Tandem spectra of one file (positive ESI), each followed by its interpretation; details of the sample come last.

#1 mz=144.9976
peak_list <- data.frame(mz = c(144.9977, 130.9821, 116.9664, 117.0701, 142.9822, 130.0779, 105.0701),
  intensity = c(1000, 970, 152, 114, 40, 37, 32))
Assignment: Likely inorganic or metal-containing ion. (p = 0.80). It comes off at 3.1 min.

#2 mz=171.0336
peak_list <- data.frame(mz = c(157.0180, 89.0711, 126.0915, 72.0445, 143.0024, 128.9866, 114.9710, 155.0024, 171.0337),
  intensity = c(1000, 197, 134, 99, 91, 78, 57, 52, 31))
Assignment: Probably not a sample metabolite as such: calcium adduct ion, CaC7H10NNa+. (p = 0.72). It comes off at 3.1 min.

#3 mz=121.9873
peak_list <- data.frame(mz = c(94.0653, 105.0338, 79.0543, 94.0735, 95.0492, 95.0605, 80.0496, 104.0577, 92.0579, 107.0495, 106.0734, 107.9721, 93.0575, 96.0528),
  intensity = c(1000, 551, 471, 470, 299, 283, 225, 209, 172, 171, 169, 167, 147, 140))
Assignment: Unassigned. It comes off at 3.1 min.

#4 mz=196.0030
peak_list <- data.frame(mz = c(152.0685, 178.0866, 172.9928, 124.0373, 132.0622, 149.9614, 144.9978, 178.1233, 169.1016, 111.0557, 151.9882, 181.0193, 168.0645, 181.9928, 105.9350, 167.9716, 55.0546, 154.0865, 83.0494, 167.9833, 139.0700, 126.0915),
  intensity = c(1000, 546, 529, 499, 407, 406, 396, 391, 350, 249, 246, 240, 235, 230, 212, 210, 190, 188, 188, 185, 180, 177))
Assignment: Probably not a sample metabolite as such: iron adduct ion, FeC4H12O5+. A better scan would help confirm this. (p = 0.95). It comes off at 3.1 min.

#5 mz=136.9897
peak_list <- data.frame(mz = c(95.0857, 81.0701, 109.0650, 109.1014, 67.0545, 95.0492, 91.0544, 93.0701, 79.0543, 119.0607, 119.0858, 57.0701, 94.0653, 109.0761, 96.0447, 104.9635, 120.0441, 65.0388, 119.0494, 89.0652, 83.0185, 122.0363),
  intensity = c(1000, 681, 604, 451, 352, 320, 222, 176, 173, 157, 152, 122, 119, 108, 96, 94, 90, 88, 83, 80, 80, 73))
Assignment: Not annotated. It comes off at 3.1 min.

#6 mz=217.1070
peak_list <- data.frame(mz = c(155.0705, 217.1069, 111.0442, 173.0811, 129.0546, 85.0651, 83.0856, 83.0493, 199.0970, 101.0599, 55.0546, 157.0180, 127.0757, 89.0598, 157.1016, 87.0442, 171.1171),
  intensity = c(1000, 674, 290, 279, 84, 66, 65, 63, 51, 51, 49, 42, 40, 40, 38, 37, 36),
  label = c("C8H11O3+ loss of C2H6O2", "C10H17O5+ precursor", "C6H7O2+ loss of C4H10O3", "C8H13O4+ loss of C2H4O", "C6H9O3+ loss of C4H8O2", "C5H9O+ loss of C5H8O4", "C6H11+ loss of C4H6O5", "C5H7O+ loss of C5H10O4", "C10H15O4+ loss of H2O", "C5H9O2+ loss of C5H8O3", "C4H7+ loss of C6H10O5", NA, "C7H11O2+ loss of C3H6O3", NA, NA, NA, NA))
Assignment: [M+H]+ of C10H16O5; a weak lead is Lactone G (AA-DEG), O=C1CCCCC(=O)OCCOCCO1 or something close to it. (p = 0.60). It comes off at 3.1 min.
Possible structures for C10H16O5 [M+H]+ (probability): 46% Lactone G (AA-DEG), O=C1CCCCC(=O)OCCOCCO1; 54% something else

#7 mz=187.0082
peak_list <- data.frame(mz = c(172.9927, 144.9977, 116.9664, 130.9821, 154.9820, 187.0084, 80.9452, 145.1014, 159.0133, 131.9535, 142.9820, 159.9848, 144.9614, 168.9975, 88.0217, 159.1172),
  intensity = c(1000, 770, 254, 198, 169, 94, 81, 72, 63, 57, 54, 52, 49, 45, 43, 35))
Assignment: Mass differences fit CH4O to 154.9820, C2H2O to 144.9977. It comes off at 3.1 min.

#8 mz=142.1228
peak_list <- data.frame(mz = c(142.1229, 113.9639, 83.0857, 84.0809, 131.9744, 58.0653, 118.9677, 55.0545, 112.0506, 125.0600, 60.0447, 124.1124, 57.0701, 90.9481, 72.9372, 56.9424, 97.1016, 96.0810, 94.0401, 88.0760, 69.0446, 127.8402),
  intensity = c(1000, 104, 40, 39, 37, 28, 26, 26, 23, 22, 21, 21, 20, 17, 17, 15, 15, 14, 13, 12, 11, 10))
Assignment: Tentative composition C8H16NO+. It comes off at 3.1 min.

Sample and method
Mass spectrometer: Q Exactive HF
Sample: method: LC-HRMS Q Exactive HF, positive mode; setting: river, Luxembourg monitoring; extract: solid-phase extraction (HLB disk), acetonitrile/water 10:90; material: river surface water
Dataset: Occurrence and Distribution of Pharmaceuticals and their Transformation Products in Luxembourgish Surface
